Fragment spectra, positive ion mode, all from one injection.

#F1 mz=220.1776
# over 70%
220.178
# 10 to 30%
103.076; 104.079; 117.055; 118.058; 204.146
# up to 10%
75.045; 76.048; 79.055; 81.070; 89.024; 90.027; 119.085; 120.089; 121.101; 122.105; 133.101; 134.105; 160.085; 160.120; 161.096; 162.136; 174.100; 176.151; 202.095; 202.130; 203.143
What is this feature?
The ion is C15H23O+. What was isolated is the M+1 isotope of that ion. Retention 7.3 min.

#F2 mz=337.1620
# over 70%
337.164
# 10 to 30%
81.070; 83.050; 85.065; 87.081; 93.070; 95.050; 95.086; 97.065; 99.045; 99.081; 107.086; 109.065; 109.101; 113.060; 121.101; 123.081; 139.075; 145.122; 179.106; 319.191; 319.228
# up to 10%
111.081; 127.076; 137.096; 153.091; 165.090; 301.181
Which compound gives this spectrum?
Tentative composition C16H26NaO6+. Another ion of the same compound would help confirm this. Retention 7.6 min.
Peak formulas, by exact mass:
  m/z 81.070 C6H9+
  m/z 83.050 C5H7O+
  m/z 85.065 C5H9O+
  m/z 87.081 C5H11O+
  m/z 93.070 C7H9+
  m/z 95.050 C6H7O+
  m/z 95.086 C7H11+
  m/z 97.065 C6H9O+
  m/z 99.045 C5H7O2+
  m/z 99.081 C6H11O+
  m/z 107.086 C8H11+
  m/z 109.065 C7H9O+
  m/z 109.101 C8H13+
  m/z 111.081 C7H11O+
  m/z 113.060 C6H9O2+
  m/z 127.076 C7H11O2+
  m/z 137.096 C9H13O+
  m/z 139.075 C8H11O2+
  m/z 145.122 C8H17O2+
  m/z 153.091 C9H13O2+
  m/z 337.164 C16H26NaO6+ precursor

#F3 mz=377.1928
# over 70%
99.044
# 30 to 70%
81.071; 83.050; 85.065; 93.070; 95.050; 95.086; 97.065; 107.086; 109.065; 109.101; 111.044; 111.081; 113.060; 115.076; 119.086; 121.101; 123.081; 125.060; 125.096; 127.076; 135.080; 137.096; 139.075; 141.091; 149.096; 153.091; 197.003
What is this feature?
Small ions: 149.096 C10H13O+, 127.076 C7H11O2+, 125.060 C7H9O2+, 119.086 C9H11+, 115.076 C6H11O2+, 113.060 C6H9O2+, 111.081 C7H11O+, 111.044 C6H7O2+, 109.101 C8H13+, 109.065 C7H9O+, 107.086 C8H11+, 99.044 C5H7O2+, 97.065 C6H9O+, 95.086 C7H11+, 95.050 C6H7O+, 93.070 C7H9+, 85.065 C5H9O+, 83.050 C5H7O+, 81.071 C6H9+. Candidate ion formulas, none certain: C17H33N2O3S2+, score 0.28; C16H29N2O8+, score 0.10. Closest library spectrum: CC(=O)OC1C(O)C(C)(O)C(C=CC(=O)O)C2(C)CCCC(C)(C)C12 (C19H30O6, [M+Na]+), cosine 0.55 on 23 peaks; too weak to name it. Retention 7.6 min.

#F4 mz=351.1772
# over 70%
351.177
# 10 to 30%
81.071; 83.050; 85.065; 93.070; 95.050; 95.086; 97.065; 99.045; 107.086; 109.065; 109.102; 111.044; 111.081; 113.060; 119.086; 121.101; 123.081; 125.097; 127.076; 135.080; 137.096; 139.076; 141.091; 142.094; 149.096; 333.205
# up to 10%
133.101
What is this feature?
Tentative composition C17H28NaO6+. Another ion of the same compound would help confirm this. Retention 7.6 min.
Peak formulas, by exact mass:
  m/z 81.071 C6H9+
  m/z 83.050 C5H7O+
  m/z 85.065 C5H9O+
  m/z 93.070 C7H9+
  m/z 95.050 C6H7O+
  m/z 95.086 C7H11+
  m/z 97.065 C6H9O+
  m/z 99.045 C5H7O2+
  m/z 107.086 C8H11+
  m/z 109.065 C7H9O+
  m/z 109.102 C8H13+
  m/z 111.044 C6H7O2+
  m/z 111.081 C7H11O+
  m/z 113.060 C6H9O2+
  m/z 119.086 C9H11+
  m/z 125.097 C8H13O+
  m/z 127.076 C7H11O2+
  m/z 133.101 C10H13+
  m/z 137.096 C9H13O+
  m/z 139.076 C8H11O2+
  m/z 141.091 C8H13O2+
  m/z 149.096 C10H13O+
  m/z 351.177 C17H28NaO6+ precursor

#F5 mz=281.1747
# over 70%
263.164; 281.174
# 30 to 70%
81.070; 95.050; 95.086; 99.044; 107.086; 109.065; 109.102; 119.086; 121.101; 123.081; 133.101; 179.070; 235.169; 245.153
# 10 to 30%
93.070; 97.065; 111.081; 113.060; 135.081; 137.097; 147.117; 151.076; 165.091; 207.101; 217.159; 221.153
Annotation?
Losses from the precursor: H2O to 263.164, CH2O2 to 235.169, C2H4O2 to 221.153, CH2O2 + H2O to 217.159. Small ions: 147.117 C11H15+, 137.097 C9H13O+, 133.101 C10H13+, 119.086 C9H11+, 113.060 C6H9O2+, 111.081 C7H11O+, 109.102 C8H13+, 109.065 C7H9O+, 107.086 C8H11+, 99.044 C5H7O2+, 97.065 C6H9O+, 95.086 C7H11+, 95.050 C6H7O+, 93.070 C7H9+, 81.070 C6H9+. No formula scored well. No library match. Retention 7.7 min.

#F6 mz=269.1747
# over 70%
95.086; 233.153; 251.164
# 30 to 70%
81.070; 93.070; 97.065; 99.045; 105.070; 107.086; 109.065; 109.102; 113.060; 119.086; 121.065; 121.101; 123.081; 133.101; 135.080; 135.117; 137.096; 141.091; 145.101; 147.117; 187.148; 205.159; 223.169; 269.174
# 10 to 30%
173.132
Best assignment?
The ion is C15H25O4+. Retention 7.7 min.
Peak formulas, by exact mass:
  m/z 81.070 C6H9+
  m/z 93.070 C7H9+
  m/z 95.086 C7H11+
  m/z 97.065 C6H9O+
  m/z 99.045 C5H7O2+
  m/z 105.070 C8H9+
  m/z 107.086 C8H11+
  m/z 109.065 C7H9O+
  m/z 109.102 C8H13+
  m/z 113.060 C6H9O2+
  m/z 119.086 C9H11+
  m/z 121.065 C8H9O+
  m/z 133.101 C10H13+
  m/z 135.117 C10H15+
  m/z 137.096 C9H13O+
  m/z 141.091 C8H13O2+
  m/z 145.101 C11H13+
  m/z 147.117 C11H15+
  m/z 173.132 C13H17+ loss of C2H8O4
  m/z 187.148 C14H19+ loss of CH6O4
  m/z 205.159 C14H21O+ loss of CH2O2 + H2O
  m/z 251.164 C15H23O3+ loss of H2O
  m/z 269.174 C15H25O4+ precursor

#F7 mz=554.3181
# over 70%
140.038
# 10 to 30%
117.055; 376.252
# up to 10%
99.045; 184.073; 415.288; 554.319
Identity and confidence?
Small ions: 117.055 C5H9O3+. No formula scored well. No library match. Retention 8.0 min.

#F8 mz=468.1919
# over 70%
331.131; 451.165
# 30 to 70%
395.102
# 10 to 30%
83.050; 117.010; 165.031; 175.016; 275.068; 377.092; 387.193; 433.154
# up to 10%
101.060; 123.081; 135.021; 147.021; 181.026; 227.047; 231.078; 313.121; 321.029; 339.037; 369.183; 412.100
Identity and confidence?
Small ions: 83.050 C5H7O+. No formula scored well. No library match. Retention 8.2 min.

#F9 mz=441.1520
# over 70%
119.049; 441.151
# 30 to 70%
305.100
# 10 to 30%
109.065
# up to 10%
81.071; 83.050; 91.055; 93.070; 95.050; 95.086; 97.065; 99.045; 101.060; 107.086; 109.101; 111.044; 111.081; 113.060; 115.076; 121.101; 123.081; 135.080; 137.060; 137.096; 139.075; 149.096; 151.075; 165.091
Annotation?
Small ions: 111.081 C7H11O+, 109.101 C8H13+, 109.065 C7H9O+, 107.086 C8H11+, 101.060 C5H9O2+, 99.045 C5H7O2+, 97.065 C6H9O+, 95.086 C7H11+, 95.050 C6H7O+, 93.070 C7H9+, 91.055 C7H7+, 83.050 C5H7O+, 81.071 C6H9+. Candidate ion formulas, none certain: C22H26NaO8+, score 0.30. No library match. Retention 8.3 min.

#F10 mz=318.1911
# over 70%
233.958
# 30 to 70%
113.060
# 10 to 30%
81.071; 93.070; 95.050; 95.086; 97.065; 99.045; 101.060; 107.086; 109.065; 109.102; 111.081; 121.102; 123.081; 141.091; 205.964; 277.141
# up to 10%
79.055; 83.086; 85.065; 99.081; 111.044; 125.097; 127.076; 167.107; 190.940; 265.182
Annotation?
Tentative composition C15H28NO6+. The call may need more than this one scan. Retention 8.4 min.
Peak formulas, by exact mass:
  m/z 79.055 C6H7+
  m/z 81.071 C6H9+
  m/z 83.086 C6H11+
  m/z 85.065 C5H9O+
  m/z 93.070 C7H9+
  m/z 95.050 C6H7O+
  m/z 95.086 C7H11+
  m/z 97.065 C6H9O+
  m/z 99.045 C5H7O2+
  m/z 99.081 C6H11O+
  m/z 101.060 C5H9O2+
  m/z 107.086 C8H11+
  m/z 109.065 C7H9O+
  m/z 109.102 C8H13+
  m/z 111.044 C6H7O2+
  m/z 111.081 C7H11O+
  m/z 113.060 C6H9O2+
  m/z 125.097 C8H13O+
  m/z 127.076 C7H11O2+
  m/z 141.091 C8H13O2+
  m/z 167.107 C10H15O2+

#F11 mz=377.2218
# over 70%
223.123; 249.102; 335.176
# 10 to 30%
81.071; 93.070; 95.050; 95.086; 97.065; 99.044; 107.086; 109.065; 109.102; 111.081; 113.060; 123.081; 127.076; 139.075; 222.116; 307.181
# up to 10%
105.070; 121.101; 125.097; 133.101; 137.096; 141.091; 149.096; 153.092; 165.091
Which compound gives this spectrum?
Losses from the precursor: C3H6 to 335.176. Candidate ion formulas, none certain: C24H29N2O2+, score 0.60; C16H33N4O4S+, score 0.12. Under C24H29N2O2+: fragment formulas: 335.176 C21H23N2O2+, 307.181 C20H23N2O+, 249.102 C16H13N2O+, 223.123 C15H15N2+, 165.091 C10H13O2+, 153.092 C9H13O2+, 149.096 C10H13O+, 141.091 C8H13O2+, 139.075 C8H11O2+, 137.096 C9H13O+, 133.101 C10H13+, 127.076 C7H11O2+, 125.097 C8H13O+, 113.060 C6H9O2+, 111.081 C7H11O+, 109.102 C8H13+, 109.065 C7H9O+, 107.086 C8H11+, 105.070 C8H9+, 99.044 C5H7O2+, 97.065 C6H9O+, 95.086 C7H11+, 95.050 C6H7O+, 93.070 C7H9+, 81.071 C6H9+. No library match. Retention 8.7 min.

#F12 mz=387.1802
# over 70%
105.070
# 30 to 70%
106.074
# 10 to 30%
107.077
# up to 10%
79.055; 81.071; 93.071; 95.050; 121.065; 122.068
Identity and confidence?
C22H27O6+; most likely C22H26O6 as [M+H]+. No structure assigned. Retention 8.9 min.
Ranked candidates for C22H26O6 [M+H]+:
  Cc1ccc(C2OC3COC(c4ccc(C)cc4)OC3C(C(O)CO)O2)cc1: 0.51
  Cc1ccc(C2OCC(C3OC(c4ccc(C)cc4)OC3C(O)CO)O2)cc1: 0.05
  Cc1ccc(C2OCC(C(O)C(O)C3COC(c4ccc(C)cc4)O3)O2)cc1: 0.04
  none of these: 0.40
Peak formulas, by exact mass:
  m/z 105.070 C8H9+
  m/z 121.065 C8H9O+

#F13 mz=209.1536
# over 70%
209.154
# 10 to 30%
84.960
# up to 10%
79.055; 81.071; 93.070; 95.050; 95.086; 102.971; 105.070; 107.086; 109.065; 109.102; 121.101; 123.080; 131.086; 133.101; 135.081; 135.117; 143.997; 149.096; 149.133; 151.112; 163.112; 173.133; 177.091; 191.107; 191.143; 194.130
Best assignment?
The ion is C13H21O2+. Retention 9.1 min.
Peak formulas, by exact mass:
  m/z 79.055 C6H7+
  m/z 81.071 C6H9+
  m/z 93.070 C7H9+
  m/z 95.050 C6H7O+
  m/z 95.086 C7H11+
  m/z 105.070 C8H9+
  m/z 107.086 C8H11+
  m/z 109.065 C7H9O+
  m/z 109.102 C8H13+
  m/z 131.086 C10H11+ loss of C3H10O2
  m/z 133.101 C10H13+ loss of C3H8O2
  m/z 135.117 C10H15+ loss of C3H6O2
  m/z 149.096 C10H13O+ loss of C3H8O
  m/z 149.133 C11H17+ loss of C2H4O2
  m/z 151.112 C10H15O+ loss of C3H6O
  m/z 163.112 C11H15O+ loss of C2H6O
  m/z 173.133 C13H17+ loss of 2 H2O
  m/z 191.143 C13H19O+ loss of H2O
  m/z 194.130 C12H18O2+•
  m/z 209.154 C13H21O2+ precursor

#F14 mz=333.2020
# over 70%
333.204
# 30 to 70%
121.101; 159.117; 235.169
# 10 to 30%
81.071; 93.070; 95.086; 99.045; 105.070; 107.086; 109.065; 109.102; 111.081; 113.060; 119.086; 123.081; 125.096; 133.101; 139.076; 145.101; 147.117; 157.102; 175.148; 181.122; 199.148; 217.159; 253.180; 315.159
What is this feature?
Tentative composition C18H30NaO4+. Another ion of the same compound would help confirm this. Retention 9.1 min.
Peak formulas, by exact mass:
  m/z 81.071 C6H9+
  m/z 93.070 C7H9+
  m/z 95.086 C7H11+
  m/z 99.045 C5H7O2+
  m/z 105.070 C8H9+
  m/z 107.086 C8H11+
  m/z 109.065 C7H9O+
  m/z 109.102 C8H13+
  m/z 111.081 C7H11O+
  m/z 113.060 C6H9O2+
  m/z 119.086 C9H11+
  m/z 125.096 C8H13O+
  m/z 133.101 C10H13+
  m/z 139.076 C8H11O2+
  m/z 145.101 C11H13+
  m/z 147.117 C11H15+
  m/z 157.102 C12H13+
  m/z 159.117 C12H15+
  m/z 175.148 C13H19+
  m/z 181.122 C11H17O2+
  m/z 199.148 C15H19+
  m/z 217.159 C15H21O+
  m/z 235.169 C15H23O2+ loss of C3H7NaO2
  m/z 333.204 C18H30NaO4+ precursor

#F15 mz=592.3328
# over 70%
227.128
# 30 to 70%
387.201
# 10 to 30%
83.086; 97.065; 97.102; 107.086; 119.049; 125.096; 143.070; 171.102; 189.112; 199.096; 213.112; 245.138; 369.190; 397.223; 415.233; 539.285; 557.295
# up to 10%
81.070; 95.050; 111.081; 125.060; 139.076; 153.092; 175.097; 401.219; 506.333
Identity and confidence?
Tentative composition C28H50NO12+. Retention 9.1 min.
Peak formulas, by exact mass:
  m/z 81.070 C6H9+
  m/z 83.086 C6H11+
  m/z 95.050 C6H7O+
  m/z 97.065 C6H9O+
  m/z 97.102 C7H13+
  m/z 107.086 C8H11+
  m/z 111.081 C7H11O+
  m/z 119.049 C8H7O+
  m/z 125.060 C7H9O2+
  m/z 125.096 C8H13O+
  m/z 139.076 C8H11O2+
  m/z 143.070 C7H11O3+
  m/z 153.092 C9H13O2+
  m/z 171.102 C9H15O3+
  m/z 175.097 C8H15O4+
  m/z 189.112 C9H17O4+
  m/z 199.096 C10H15O4+
  m/z 213.112 C11H17O4+
  m/z 227.128 C12H19O4+
  m/z 387.201 C19H31O8+
  m/z 397.223 C21H33O7+
  m/z 401.219 C20H33O8+
  m/z 415.233 C21H35O8+
  m/z 506.333 C25H48NO9+ loss of C3H2O3
  m/z 539.285 C28H43O10+ loss of 2 H2O + NH3

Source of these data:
Species named by the depositors: Lingulodinium
Acquired on: Q Exactive
Method: positive mode
Setting: coastal pier, red tide bloom
Material: sea spray aerosol (PPL extracted)
Data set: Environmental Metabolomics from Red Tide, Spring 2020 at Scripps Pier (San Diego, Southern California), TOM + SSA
